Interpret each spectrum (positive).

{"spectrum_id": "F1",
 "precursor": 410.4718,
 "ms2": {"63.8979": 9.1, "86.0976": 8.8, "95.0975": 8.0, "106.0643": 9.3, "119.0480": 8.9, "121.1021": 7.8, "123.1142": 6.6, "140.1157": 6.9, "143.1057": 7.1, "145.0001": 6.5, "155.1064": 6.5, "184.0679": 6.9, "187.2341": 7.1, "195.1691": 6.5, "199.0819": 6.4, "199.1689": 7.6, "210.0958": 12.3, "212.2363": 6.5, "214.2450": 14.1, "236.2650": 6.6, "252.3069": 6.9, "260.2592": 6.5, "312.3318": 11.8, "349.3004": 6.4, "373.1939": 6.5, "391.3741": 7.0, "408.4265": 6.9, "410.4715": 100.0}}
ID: Ion formula probably C28H60N+. RT 11.4 min.

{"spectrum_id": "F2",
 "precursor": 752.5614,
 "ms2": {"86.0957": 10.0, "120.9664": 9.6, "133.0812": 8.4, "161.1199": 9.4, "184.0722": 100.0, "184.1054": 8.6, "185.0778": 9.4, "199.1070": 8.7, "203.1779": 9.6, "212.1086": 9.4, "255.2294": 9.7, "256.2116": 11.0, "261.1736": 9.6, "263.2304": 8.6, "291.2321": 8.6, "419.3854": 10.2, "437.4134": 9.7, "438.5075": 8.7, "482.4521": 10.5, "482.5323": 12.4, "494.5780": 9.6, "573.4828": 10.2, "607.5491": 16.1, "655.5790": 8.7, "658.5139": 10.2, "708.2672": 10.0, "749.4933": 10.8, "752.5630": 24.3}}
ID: Ion formula probably C43H79NO7P+. RT 11.4 min.
Assigned peaks: 86.0957 C5H12N+; 203.1779 C15H23+; 291.2321 C19H31O2+; 419.3854 C28H51O2+; 437.4134 C32H53+; 658.5139 C37H73NO6P+; 752.5630 precursor

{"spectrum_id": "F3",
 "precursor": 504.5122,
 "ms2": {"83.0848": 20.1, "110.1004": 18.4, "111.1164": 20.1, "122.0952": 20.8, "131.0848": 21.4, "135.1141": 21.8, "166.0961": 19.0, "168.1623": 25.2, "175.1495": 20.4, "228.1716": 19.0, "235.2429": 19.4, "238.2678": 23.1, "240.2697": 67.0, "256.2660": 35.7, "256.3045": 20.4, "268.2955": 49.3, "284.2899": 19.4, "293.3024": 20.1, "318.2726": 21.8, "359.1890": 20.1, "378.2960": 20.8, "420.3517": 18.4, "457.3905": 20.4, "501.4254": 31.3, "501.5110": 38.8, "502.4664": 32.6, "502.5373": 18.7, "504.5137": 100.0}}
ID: Ion formula probably C32H67NNaO+. Another ion of the same compound would help confirm this. Much of the strong signal is not assigned to this ion. RT 11.5 min.

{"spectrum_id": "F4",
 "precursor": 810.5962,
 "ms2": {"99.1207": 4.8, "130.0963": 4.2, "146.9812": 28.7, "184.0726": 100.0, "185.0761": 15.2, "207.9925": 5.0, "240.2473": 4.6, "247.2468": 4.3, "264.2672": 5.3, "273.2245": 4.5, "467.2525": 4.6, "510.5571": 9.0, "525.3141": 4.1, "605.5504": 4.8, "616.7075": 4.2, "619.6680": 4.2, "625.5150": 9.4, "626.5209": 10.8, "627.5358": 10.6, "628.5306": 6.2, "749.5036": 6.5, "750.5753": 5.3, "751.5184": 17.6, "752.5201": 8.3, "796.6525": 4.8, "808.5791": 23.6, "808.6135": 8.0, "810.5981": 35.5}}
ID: C46H85NO8P+; most likely C46H84NO8P as [M+H]+. No structure assigned. RT 11.6 min.
Assigned peaks: 264.2672 C18H34N+; 467.2525 C25H40O6P+; 510.5571 C34H72NO+; 605.5504 C39H73O4+; 627.5358 C41H71O4+; 628.5306 C40H70NO4+; 750.5753 C44H81NO6P+; 810.5981 precursor

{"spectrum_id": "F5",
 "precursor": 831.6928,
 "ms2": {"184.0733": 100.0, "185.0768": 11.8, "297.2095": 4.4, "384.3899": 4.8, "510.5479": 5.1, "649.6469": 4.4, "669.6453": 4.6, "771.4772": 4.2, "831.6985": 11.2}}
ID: Ion formula probably C47H96N2O7P+. RT 11.7 min.
Assigned peaks: 649.6469 C43H85O3+; 831.6985 precursor

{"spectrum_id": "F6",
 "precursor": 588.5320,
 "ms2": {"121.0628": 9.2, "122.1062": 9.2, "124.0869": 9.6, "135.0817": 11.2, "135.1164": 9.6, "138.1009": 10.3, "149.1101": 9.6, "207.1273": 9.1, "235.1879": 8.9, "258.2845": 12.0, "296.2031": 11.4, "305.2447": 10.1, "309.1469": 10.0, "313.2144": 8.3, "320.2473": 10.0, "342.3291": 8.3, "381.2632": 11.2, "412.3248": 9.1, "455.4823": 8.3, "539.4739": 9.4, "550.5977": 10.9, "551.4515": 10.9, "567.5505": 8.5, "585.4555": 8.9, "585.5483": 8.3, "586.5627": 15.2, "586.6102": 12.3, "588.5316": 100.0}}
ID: Composition C36H71NNaO3+; not identified further. Another ion of the same compound would help confirm this. RT 11.9 min.

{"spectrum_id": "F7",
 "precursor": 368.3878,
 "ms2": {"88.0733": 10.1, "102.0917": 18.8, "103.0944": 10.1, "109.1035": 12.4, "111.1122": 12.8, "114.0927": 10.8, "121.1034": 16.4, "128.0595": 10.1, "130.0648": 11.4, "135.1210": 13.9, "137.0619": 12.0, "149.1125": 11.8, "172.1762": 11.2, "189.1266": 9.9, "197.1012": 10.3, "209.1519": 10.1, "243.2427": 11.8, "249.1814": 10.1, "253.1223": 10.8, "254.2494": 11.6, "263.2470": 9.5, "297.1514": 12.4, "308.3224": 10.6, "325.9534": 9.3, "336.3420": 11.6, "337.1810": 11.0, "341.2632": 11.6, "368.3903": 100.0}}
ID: Ion formula probably C24H50NO+. A better scan would help confirm this. RT 11.9 min.

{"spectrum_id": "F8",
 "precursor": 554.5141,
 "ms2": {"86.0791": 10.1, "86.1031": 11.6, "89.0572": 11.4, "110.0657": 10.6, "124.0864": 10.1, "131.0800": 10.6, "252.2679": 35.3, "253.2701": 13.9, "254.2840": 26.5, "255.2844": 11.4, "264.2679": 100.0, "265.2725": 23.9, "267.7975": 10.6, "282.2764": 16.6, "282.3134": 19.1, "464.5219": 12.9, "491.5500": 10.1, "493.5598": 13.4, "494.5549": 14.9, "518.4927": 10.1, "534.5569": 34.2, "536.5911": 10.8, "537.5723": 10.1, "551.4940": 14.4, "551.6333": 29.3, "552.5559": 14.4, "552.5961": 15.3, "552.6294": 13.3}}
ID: Likely the lipid Cer 34:1;O3 (C34H67NO4, [M+H]+). Much of the strong signal is not assigned to this ion. RT 12.0 min.

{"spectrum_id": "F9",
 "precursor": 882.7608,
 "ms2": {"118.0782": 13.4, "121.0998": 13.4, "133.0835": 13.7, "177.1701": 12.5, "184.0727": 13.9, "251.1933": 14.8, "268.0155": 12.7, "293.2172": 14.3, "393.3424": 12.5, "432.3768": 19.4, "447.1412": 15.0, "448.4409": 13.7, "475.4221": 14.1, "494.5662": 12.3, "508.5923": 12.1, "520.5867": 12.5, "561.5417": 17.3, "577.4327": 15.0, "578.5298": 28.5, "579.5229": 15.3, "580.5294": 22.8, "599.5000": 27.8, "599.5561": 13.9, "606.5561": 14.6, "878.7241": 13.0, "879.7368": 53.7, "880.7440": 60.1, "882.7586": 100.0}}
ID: Ion formula probably C56H100NO6+. A better scan would help confirm this. RT 12.1 min.

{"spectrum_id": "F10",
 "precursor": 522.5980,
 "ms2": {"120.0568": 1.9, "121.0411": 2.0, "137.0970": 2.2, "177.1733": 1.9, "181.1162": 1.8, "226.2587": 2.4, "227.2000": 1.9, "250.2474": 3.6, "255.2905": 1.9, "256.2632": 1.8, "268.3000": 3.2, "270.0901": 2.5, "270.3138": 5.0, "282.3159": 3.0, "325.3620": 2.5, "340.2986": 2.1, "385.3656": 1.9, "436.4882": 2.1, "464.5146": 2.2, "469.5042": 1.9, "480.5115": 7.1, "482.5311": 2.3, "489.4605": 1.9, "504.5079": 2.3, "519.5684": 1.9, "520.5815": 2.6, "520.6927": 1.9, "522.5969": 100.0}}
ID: Ion formula probably C36H76N+. RT 12.1 min.

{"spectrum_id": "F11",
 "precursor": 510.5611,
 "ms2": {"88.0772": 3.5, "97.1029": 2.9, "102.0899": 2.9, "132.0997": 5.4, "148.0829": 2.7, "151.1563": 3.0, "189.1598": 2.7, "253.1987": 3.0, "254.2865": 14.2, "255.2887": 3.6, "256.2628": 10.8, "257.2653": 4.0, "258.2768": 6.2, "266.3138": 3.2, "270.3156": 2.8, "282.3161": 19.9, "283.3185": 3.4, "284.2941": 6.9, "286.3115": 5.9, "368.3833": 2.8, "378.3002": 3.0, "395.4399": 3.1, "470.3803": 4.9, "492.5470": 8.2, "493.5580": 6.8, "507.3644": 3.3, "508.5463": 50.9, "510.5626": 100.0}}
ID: Ion formula probably C34H72NO+. RT 12.1 min.

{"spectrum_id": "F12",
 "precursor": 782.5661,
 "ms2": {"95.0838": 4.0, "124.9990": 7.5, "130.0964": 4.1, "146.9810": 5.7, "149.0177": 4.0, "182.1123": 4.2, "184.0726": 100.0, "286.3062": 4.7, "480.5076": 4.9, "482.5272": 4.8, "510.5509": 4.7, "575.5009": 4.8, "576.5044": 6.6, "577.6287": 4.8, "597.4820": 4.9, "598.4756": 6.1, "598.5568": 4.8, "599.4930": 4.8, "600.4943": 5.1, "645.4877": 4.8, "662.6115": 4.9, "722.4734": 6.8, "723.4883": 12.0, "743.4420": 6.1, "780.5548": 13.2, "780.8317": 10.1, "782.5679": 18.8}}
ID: C44H81NO8P+; most likely C44H80NO8P as [M+H]+. No structure assigned. RT 12.2 min.
Assigned peaks: 124.9990 C2H6O4P+; 482.5272 C32H68NO+; 575.5009 C37H67O4+; 597.4820 C32H70O7P+; 598.5568 C40H72NO2+; 662.6115 C42H80NO4+; 782.5679 precursor

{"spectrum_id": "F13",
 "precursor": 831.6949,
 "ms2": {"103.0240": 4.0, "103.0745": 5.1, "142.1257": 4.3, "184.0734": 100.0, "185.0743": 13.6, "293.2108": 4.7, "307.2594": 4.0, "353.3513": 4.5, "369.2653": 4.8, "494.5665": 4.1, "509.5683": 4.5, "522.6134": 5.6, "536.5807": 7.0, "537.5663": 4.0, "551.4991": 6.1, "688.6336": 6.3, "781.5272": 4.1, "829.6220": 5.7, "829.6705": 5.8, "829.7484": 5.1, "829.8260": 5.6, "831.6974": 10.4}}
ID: C47H96N2O7P+; most likely C47H95N2O7P as [M+H]+. No structure assigned. Likely class: Glycerophospholipids. RT 12.3 min.
Assigned peaks: 103.0745 C5H11O2+; 293.2108 C18H29O3+; 307.2594 C15H35N2O4+; 353.3513 C22H45N2O+; 494.5665 C34H72N+; 509.5683 C35H73O+; 551.4991 C35H67O4+; 688.6336 C41H87NO4P+; 831.6974 precursor

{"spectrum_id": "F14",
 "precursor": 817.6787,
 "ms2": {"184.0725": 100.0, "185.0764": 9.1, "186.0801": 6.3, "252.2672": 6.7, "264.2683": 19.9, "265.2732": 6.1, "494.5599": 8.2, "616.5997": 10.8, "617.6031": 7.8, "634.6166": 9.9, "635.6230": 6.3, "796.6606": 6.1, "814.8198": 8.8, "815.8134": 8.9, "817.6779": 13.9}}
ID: Ion formula probably C46H94N2O7P+. RT 12.3 min.
Assigned peaks: 252.2672 C17H34N+; 264.2683 C18H34N+; 616.5997 C41H78NO2+; 617.6031 C45H77+; 817.6779 precursor

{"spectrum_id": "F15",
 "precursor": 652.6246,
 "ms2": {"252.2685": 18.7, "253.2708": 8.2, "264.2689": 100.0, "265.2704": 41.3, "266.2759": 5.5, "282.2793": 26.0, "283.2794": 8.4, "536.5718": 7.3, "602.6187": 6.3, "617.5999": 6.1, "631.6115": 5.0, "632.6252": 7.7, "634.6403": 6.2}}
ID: C41H82NO4+; most likely C41H81NO4 as [M+H]+. No structure assigned. Likely class: Sphingolipids. RT 12.3 min.
Assigned peaks: 252.2685 C17H34N+; 264.2689 C18H34N+; 282.2793 C18H36NO+

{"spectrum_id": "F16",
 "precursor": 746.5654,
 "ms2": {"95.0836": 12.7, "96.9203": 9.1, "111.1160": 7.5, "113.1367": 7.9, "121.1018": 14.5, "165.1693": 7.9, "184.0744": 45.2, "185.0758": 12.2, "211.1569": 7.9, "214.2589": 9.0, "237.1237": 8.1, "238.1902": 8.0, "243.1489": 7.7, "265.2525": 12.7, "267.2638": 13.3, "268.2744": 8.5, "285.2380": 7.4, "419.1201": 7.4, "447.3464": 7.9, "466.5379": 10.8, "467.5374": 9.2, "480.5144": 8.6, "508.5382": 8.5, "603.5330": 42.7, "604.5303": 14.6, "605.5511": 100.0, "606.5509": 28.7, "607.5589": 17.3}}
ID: Ion formula probably C41H81NO8P+. RT 12.4 min.
Assigned peaks: 111.1160 C8H15+; 121.1018 C9H13+; 237.1237 C10H22O4P+; 265.2525 C18H33O+; 480.5144 C32H66NO+; 603.5330 C39H71O4+; 604.5303 C38H70NO4+; 605.5511 C39H73O4+

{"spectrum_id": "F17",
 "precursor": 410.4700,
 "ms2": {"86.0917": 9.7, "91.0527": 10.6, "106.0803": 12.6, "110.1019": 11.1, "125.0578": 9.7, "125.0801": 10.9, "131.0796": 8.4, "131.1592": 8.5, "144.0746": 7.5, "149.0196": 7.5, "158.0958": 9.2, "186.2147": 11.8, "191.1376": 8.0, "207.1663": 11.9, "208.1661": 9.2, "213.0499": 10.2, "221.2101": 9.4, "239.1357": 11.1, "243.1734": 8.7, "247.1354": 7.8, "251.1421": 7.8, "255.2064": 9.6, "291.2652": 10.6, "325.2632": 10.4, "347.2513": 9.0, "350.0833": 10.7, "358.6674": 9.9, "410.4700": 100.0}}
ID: Ion formula probably C28H60N+. A better scan would help confirm this. Much of the strong signal is not assigned to this ion. RT 12.5 min.

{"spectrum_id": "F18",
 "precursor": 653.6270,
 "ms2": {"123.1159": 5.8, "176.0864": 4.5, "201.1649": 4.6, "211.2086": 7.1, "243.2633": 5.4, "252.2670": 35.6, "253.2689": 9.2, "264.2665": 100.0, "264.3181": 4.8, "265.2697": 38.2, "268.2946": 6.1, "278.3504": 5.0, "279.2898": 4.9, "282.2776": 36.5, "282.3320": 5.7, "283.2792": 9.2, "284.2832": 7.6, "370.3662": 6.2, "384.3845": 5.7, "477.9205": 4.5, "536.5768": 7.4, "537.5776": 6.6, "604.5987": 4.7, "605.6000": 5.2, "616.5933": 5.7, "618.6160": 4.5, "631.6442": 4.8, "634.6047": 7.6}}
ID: Ion formula probably C41H82NO4+. What was isolated is the M+1 isotope of that ion. RT 12.5 min.

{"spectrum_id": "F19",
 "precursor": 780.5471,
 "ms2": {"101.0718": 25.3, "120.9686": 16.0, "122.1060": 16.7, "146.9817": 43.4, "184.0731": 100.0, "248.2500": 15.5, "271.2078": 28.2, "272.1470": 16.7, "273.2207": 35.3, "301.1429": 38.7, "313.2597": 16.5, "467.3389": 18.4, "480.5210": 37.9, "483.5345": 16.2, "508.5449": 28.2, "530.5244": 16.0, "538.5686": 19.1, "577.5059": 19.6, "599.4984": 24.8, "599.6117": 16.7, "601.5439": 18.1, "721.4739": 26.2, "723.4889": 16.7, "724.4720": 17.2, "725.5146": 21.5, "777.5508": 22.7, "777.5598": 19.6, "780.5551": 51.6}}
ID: Ion formula probably C42H80NNaO8P+. Another ion of the same compound would help confirm this. RT 12.6 min.
Assigned peaks: 120.9686 C2H2O4P+; 146.9817 C2H5NaO4P+; 272.1470 C11H23NNaO5+; 273.2207 C19H29O+; 301.1429 C18H21O4+; 508.5449 C34H70NO+; 530.5244 C34H69NNaO+; 599.6117 C40H80NaO+; 721.4739 C39H71NaO8P+; 723.4889 C39H73NaO8P+; 725.5146 C41H74O8P+; 780.5551 precursor

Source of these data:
Species named by the depositors: Pseudomonas aeruginosa group
Instrument: maXis
Sample metadata: setting: pH 6; material: sputum culture in artificial CF medium
Study: WinCF pH Experiments
Tags: cystic fibrosis
Accession: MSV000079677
